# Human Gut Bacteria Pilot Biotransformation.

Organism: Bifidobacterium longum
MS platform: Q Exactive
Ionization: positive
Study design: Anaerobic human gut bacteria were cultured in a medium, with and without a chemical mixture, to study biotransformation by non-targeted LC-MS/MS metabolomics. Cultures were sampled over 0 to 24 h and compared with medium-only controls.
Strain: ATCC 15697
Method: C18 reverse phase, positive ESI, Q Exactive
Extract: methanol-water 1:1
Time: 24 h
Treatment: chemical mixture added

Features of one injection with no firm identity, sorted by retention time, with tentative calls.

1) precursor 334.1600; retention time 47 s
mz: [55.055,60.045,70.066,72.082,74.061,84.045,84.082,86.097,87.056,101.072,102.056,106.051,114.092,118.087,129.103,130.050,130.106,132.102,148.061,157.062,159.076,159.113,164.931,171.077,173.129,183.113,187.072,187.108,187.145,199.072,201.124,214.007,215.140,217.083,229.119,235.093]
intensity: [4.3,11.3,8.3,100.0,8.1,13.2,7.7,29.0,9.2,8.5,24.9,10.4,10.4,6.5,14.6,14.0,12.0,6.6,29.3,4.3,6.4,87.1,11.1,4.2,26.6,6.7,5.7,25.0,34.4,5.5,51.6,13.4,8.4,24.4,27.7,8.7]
ann: ["C4H7+","C2H6NO+","C4H8N+","C4H10N+","C3H8NO+","C4H6NO+","C5H10N+","C5H12N+","C3H7N2O+","C4H9N2O+","C4H8NO2+","C3H8NO3+","C6H12NO+","C5H12NO2+","C6H13N2O+","C5H8NO3+",null,"C6H14NO2+","C5H10NO4+ loss of C8H14N2O3","C6H9N2O3+ loss of C7H15NO4","C6H11N2O3+ loss of C7H13NO4","C7H15N2O2+ loss of C6H9NO5",null,"C7H11N2O3+ loss of C6H13NO4","C8H17N2O2+ loss of C5H7NO5","C9H15N2O2+ loss of C4H9NO5","C7H11N2O4+ loss of C6H13NO3","C8H15N2O3+ loss of C5H9NO4","C9H19N2O2+ loss of C4H5NO5","C8H11N2O4+ loss of C5H13NO3","C9H17N2O3+ loss of C4H7NO4",null,"C10H19N2O3+ loss of C3H5NO4","C8H13N2O5+ loss of C5H11NO2","C10H17N2O4+ loss of C3H7NO3","C8H15N2O6+ loss of C5H9NO"]
-> Tentatively Val-Glu-Ser, CC(C)C(N)C(=O)NC(CCC(=O)O)C(=O)NC(CO)C(=O)O or a related isomer (C13H23N3O7, [M+H]+). (p = 0.51).
Ranked candidates for C13H23N3O7 [M+H]+: Val-Glu-Ser, CC(C)C(N)C(=O)NC(CCC(=O)O)C(=O)NC(CO)C(=O)O, p=0.23 | not listed, p=0.77

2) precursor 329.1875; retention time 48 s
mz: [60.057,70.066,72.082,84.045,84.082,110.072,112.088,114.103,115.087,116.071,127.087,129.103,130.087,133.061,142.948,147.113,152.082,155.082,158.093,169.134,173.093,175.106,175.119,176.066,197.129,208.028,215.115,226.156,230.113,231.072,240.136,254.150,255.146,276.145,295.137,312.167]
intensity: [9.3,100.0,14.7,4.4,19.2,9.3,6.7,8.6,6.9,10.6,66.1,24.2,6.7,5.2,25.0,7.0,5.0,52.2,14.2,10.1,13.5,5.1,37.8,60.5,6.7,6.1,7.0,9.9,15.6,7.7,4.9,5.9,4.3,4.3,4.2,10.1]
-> Fragments with one fitting formula: 173.093 C7H13N2O3+, 169.134 C9H17N2O+, 155.082 C7H11N2O2+, 147.113 C6H15N2O2+, 130.087 C6H12NO2+, 129.103 C6H13N2O+, 127.087 C6H11N2O+, 116.071 C5H10NO2+, 115.087 C5H11N2O+, 114.103 C5H12N3+, 112.088 C5H10N3+, 110.072 C5H8N3+. Formula: undetermined. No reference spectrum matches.

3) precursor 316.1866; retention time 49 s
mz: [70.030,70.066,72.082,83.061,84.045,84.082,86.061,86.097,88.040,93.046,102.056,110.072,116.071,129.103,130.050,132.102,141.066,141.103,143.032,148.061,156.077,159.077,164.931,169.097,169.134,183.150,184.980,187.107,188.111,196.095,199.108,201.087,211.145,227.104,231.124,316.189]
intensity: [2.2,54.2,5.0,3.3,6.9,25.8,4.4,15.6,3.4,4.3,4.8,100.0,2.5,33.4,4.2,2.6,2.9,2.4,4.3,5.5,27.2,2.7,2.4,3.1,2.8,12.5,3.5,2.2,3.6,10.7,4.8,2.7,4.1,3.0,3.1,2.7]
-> Fragments with one fitting formula: 156.077 C6H10N3O2+, 148.061 C5H10NO4+, 129.103 C6H13N2O+, 110.072 C5H8N3+, 84.045 C4H6NO+. Formula: undetermined. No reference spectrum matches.

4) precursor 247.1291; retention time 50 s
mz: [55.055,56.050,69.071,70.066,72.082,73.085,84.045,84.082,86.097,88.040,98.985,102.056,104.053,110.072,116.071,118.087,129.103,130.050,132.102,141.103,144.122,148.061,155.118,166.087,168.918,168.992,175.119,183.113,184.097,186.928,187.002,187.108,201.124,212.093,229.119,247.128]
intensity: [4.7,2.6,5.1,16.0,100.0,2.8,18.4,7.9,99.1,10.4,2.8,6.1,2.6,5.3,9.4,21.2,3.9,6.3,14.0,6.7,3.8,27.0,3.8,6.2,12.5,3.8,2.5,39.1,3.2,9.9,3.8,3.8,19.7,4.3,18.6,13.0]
ann: ["C4H7+ loss of C6H12N2O5",null,"C5H9+ loss of C5H10N2O5","C4H8N+ loss of C6H11NO5","C4H10N+ loss of C6H9NO5",null,"C4H6NO+ loss of C6H13NO4","C5H10N+ loss of C5H9NO5","C5H12N+ loss of C5H7NO5","C3H6NO2+ loss of C7H13NO3",null,"C4H8NO2+ loss of C6H11NO3",null,null,"C5H10NO2+ loss of C5H9NO3","C5H12NO2+ loss of C5H7NO3",null,"C5H8NO3+ loss of C5H11NO2","C6H14NO2+ loss of C4H5NO3","C7H13N2O+ loss of C3H6O4",null,"C5H10NO4+ loss of C5H9NO",null,"C9H12NO2+ loss of CH7NO3",null,null,null,"C9H15N2O2+ loss of CH2O2 + H2O",null,null,null,null,"C9H17N2O3+ loss of CH2O2","C10H14NO4+ loss of H2O + NH3","C10H17N2O4+ loss of H2O","C10H19N2O5+ (precursor)"]
-> Tentatively H-glu-val-oh, CC(C)C(NC(=O)C(N)CCC(=O)O)C(=O)O or a related isomer (C10H18N2O5, [M+H]+). Class: Carboxylic acids and derivatives. (p = 0.52).
Ranked candidates for C10H18N2O5 [M+H]+: H-glu-val-oh, CC(C)C(NC(=O)C(N)CCC(=O)O)C(=O)O, p=0.42 | gamma-glutamylvaline, CC(C)C(NC(=O)CCC(N)C(=O)O)C(=O)O, p=0.11 | not listed, p=0.47

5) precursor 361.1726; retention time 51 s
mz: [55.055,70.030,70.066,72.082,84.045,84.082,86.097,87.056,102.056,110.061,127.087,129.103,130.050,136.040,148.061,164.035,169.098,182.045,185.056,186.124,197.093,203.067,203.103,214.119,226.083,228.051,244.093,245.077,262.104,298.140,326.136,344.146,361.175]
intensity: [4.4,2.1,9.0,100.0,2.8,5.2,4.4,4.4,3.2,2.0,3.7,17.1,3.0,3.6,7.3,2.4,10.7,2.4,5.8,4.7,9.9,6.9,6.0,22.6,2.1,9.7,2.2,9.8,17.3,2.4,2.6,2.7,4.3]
ann: ["C4H7+",null,"C4H8N+","C4H10N+",null,"C5H10N+","C5H12N+","C3H7N2O+",null,null,null,"C6H13N2O+",null,null,"C5H10NO4+",null,"C8H13N2O2+ loss of C6H12N2O5",null,"C7H9N2O4+ loss of C7H16N2O3","C8H16N3O2+ loss of C6H9NO5","C9H13N2O3+ loss of C5H12N2O4","C7H11N2O5+ loss of C7H14N2O2","C8H15N2O4+ loss of C6H10N2O3","C9H16N3O3+ loss of C5H9NO4",null,"C9H10NO6+ loss of C5H15N3O",null,"C9H13N2O6+ loss of C5H12N2O","C9H16N3O6+ loss of C5H9NO",null,null,null,"C14H25N4O7+ (precursor)"]
-> Tentatively Val-Asn-Glu, CC(C)C(N)C(=O)NC(CC(N)=O)C(=O)NC(CCC(=O)O)C(=O)O or a related isomer (C14H24N4O7, [M+H]+). (p = 0.61).
Ranked candidates for C14H24N4O7 [M+H]+: Val-Asn-Glu, CC(C)C(N)C(=O)NC(CC(N)=O)C(=O)NC(CCC(=O)O)C(=O)O, p=0.61 | not listed, p=0.39

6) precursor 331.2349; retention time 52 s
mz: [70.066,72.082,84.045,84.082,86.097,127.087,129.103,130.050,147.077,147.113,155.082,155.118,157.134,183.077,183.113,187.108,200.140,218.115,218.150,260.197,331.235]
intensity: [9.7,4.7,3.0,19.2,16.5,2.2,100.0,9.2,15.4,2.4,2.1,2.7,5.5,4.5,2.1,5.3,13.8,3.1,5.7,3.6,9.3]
ann: ["C4H8N+","C4H10N+",null,"C5H10N+","C5H12N+",null,"C6H13N2O+","C5H8NO3+","C5H11N2O3+ loss of C10H20N2O",null,null,null,"C8H17N2O+ loss of C7H14N2O3",null,null,"C8H15N2O3+ loss of C7H16N2O","C9H18N3O2+ loss of C6H13NO2",null,"C9H20N3O3+ loss of C6H11NO",null,"C15H31N4O4+ (precursor)"]
-> Tentatively Lys-Ala-Leu, CC(C)CC(NC(=O)C(C)NC(=O)C(N)CCCCN)C(=O)O or a related isomer (C15H30N4O4, [M+H]+). Class: Polypeptides. (p = 0.52).
Ranked candidates for C15H30N4O4 [M+H]+: Lys-Ala-Ile, CCC(C)C(NC(=O)C(C)NC(=O)C(N)CCCCN)C(=O)O, p=0.30 | Lys-Ala-Leu, CC(C)CC(NC(=O)C(C)NC(=O)C(N)CCCCN)C(=O)O, p=0.12 | Lys-Ile-Ala, CCC(C)C(NC(=O)C(N)CCCCN)C(=O)NC(C)C(=O)O, p=0.05 | not listed, p=0.53

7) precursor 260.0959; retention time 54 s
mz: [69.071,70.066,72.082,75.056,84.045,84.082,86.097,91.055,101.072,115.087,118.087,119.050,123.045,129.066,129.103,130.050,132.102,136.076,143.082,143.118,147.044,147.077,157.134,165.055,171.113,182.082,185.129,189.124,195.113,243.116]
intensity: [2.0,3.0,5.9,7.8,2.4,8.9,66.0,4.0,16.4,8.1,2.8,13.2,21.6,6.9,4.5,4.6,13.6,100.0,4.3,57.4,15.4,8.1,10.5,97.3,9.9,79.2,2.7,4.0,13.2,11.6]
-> Formula candidates: C11H18NO4S+ 0.66. If C11H18NO4S+: fragment formulas: 182.082 C9H12NO3+, 165.055 C9H9O3+, 147.044 C9H7O2+, 136.076 C8H10NO+, 132.102 C6H14NO2+, 130.050 C5H8NO3+, 123.045 C7H7O2+, 119.050 C8H7O+, 86.097 C5H12N+, 84.082 C5H10N+, 72.082 C4H10N+. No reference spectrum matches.

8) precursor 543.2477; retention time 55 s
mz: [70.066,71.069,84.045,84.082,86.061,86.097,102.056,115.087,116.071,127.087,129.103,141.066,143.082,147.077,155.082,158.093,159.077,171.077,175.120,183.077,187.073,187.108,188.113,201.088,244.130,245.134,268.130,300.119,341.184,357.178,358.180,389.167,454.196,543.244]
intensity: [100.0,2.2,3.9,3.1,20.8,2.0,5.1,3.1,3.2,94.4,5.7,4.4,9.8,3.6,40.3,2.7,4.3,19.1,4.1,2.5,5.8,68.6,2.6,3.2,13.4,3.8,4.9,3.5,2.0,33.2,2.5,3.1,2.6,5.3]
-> Fragments with one fitting formula: 171.077 C7H11N2O3+, 155.082 C7H11N2O2+, 143.082 C6H11N2O2+, 129.103 C6H13N2O+, 127.087 C6H11N2O+, 102.056 C4H8NO2+, 86.061 C4H8NO+. Formula: undetermined. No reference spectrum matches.

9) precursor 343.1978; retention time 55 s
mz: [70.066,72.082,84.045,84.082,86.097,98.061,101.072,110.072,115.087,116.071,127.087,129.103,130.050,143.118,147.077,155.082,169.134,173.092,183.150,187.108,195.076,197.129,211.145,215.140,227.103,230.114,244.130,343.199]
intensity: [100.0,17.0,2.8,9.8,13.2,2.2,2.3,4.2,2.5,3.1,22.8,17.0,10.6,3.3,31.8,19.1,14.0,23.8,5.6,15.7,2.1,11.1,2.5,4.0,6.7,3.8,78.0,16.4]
ann: ["C4H8N+","C4H10N+",null,"C5H10N+","C5H12N+",null,null,"C5H8N3+",null,null,"C6H11N2O+","C6H13N2O+","C5H8NO3+",null,"C5H11N2O3+ loss of C10H16N2O2","C7H11N2O2+ loss of C8H16N2O3","C9H17N2O+ loss of C6H10N2O4","C7H13N2O3+ loss of C8H14N2O2","C10H19N2O+ loss of C5H8N2O4","C8H15N2O3+ loss of C7H12N2O2",null,"C10H17N2O2+ loss of C5H10N2O3",null,"C10H19N2O3+ loss of C5H8N2O2","C10H15N2O4+ loss of C5H12N2O",null,"C10H18N3O4+ loss of C5H9NO","C15H27N4O5+ (precursor)"]
-> Tentatively Val-Pro-Gln, CC(C)C(N)C(=O)N1CCCC1C(=O)NC(CCC(N)=O)C(=O)O or a related isomer (C15H26N4O5, [M+H]+). Class: Carboxylic acids and derivatives. (p = 0.67).
Ranked candidates for C15H26N4O5 [M+H]+: Val-Pro-Gln, CC(C)C(N)C(=O)N1CCCC1C(=O)NC(CCC(N)=O)C(=O)O, p=0.67 | not listed, p=0.33

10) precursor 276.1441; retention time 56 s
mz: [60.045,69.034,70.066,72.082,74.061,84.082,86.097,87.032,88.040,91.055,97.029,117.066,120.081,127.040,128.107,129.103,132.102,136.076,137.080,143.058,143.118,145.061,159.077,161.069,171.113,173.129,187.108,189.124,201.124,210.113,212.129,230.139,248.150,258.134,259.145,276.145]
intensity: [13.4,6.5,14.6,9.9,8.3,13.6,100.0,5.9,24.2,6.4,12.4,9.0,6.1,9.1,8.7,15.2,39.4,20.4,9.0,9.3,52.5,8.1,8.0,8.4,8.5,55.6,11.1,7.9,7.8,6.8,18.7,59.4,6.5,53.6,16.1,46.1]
ann: ["C2H6NO+","C4H5O+","C4H8N+","C4H10N+","C3H8NO+","C5H10N+ loss of C6H9N4NaO2","C5H12N+ loss of C6H7N4NaO2",null,"C3H6NO2+ loss of C8H13N4Na","C7H7+ loss of C4H12N5NaO2","C5H5O2+ loss of C6H14N5Na","C4H9N2O2+ loss of C7H10N3Na","C8H10N+ loss of C3H9N4NaO2",null,"C7H14NO+ loss of C4H5N4NaO","C6H13N2O+ loss of C5H6N3NaO","C6H14NO2+ loss of C5H5N4Na","C8H10NO+ loss of C3H9N4NaO",null,"C7H8N2Na+ loss of C4H11N3O2","C7H15N2O+ loss of C4H4N3NaO",null,null,"C7H10N2NaO+ loss of C4H9N3O","C8H15N2O2+ loss of C3H4N3Na","C8H17N2O2+ loss of C3H2N3Na","C9H14N3Na+•",null,null,null,null,"C10H17N5Na+ loss of CH2O2","C10H19N5NaO+ loss of CO","C11H17N5NaO+ loss of H2O",null,"C11H19N5NaO2+ (precursor)"]
-> C11H19N5NaO2+; most likely C11H19N5O2 as [M+Na]+. No structure assigned. Another ion of the same compound would help confirm this. (p = 0.83)

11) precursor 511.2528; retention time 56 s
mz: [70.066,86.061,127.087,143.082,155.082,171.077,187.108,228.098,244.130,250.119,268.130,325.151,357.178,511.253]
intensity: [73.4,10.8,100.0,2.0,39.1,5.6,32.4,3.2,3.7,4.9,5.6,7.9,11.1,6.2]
ann: ["C4H8N+","C4H8NO+","C6H11N2O+",null,"C7H11N2O2+","C7H11N2O3+","C8H15N2O3+",null,null,"C12H16N3O3+","C12H18N3O4+","C14H21N4O5+ loss of C8H14N2O3","C15H25N4O6+ loss of C7H10N2O2","C22H35N6O8+ (precursor)"]
-> Tentatively CC(NC(=O)C1CCCN1C(=O)CNC(=O)C1CC(O)CN1C(=O)C1CCCN1C(=O)CN)C(=O)O or a related isomer (C22H34N6O8, [M+H]+). Class: Polypeptides. (p = 0.65).
Ranked candidates for C22H34N6O8 [M+H]+: CC(NC(=O)C1CCCN1C(=O)CNC(=O)C1CC(O)CN1C(=O)C1CCCN1C(=O)CN)C(=O)O, p=0.65 | not listed, p=0.35

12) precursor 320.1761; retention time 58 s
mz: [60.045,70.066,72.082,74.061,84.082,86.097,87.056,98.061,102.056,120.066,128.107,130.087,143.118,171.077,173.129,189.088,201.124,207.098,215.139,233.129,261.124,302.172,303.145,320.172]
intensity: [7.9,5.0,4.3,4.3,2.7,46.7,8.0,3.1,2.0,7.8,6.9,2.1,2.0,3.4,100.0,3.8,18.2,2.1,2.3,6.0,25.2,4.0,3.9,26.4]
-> Fragments with one fitting formula: 173.129 C8H17N2O2+, 128.107 C7H14NO+, 120.066 C4H10NO3+, 87.056 C3H7N2O+, 86.097 C5H12N+. Formula: undetermined. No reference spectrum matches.

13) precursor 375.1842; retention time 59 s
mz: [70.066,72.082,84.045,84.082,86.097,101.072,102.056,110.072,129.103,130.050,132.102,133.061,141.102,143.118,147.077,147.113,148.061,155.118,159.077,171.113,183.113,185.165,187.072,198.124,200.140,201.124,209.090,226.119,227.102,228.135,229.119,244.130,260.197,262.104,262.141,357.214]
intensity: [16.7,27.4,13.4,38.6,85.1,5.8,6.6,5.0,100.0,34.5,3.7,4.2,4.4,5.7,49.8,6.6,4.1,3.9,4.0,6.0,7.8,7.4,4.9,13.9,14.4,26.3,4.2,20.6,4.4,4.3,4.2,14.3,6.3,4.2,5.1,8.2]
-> Fragments with one fitting formula: 171.113 C8H15N2O2+, 147.113 C6H15N2O2+, 147.077 C5H11N2O3+, 143.118 C7H15N2O+, 130.050 C5H8NO3+, 129.103 C6H13N2O+, 102.056 C4H8NO2+, 101.072 C4H9N2O+, 86.097 C5H12N+, 84.082 C5H10N+, 84.045 C4H6NO+. Formula: undetermined. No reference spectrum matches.

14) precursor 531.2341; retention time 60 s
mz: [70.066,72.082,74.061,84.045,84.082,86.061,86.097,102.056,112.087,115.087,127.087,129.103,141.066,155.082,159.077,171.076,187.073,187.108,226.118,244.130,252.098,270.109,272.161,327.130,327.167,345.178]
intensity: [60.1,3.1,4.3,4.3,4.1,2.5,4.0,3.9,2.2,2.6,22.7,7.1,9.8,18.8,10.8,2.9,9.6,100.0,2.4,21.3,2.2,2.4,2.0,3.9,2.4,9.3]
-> Fragments with one fitting formula: 159.077 C6H11N2O3+, 155.082 C7H11N2O2+, 141.066 C6H9N2O2+, 129.103 C6H13N2O+, 127.087 C6H11N2O+. Formula: undetermined. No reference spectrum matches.

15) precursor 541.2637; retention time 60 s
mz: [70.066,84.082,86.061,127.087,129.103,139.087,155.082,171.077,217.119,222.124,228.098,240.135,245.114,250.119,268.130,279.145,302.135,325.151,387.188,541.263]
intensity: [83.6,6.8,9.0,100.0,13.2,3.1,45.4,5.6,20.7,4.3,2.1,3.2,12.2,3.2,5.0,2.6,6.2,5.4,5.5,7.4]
ann: ["C4H8N+","C5H10N+","C4H8NO+","C6H11N2O+","C6H13N2O+",null,"C7H11N2O2+","C7H11N2O3+","C9H17N2O4+","C11H16N3O2+",null,null,"C10H17N2O5+",null,"C12H18N3O4+",null,"C12H20N3O6+","C14H21N4O5+","C16H27N4O7+ loss of C7H10N2O2","C23H37N6O9+ (precursor)"]
-> Tentative composition C23H37N6O9+. (p = 0.54)
